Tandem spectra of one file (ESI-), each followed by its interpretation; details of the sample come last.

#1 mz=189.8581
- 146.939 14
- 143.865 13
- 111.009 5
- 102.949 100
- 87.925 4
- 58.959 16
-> Reads as inorganic or metal-containing ion.

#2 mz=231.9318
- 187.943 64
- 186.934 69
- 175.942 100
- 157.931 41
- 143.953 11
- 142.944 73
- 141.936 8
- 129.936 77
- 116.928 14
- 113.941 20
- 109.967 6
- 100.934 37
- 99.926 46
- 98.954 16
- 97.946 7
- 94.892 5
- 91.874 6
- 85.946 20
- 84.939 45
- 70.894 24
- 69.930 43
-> Reads as inorganic or metal-containing ion.

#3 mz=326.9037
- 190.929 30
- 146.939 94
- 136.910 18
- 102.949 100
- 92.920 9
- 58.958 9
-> Reads as inorganic or metal-containing ion.

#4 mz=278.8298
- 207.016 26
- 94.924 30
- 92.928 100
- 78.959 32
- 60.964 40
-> Reads as inorganic or metal-containing ion.

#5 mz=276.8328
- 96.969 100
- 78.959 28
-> Reads as inorganic or metal-containing ion.

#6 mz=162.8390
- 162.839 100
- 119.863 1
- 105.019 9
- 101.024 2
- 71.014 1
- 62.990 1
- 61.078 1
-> Unassigned.

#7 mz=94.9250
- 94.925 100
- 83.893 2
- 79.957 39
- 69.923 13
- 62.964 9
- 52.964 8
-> Reads as inorganic or metal-containing ion.
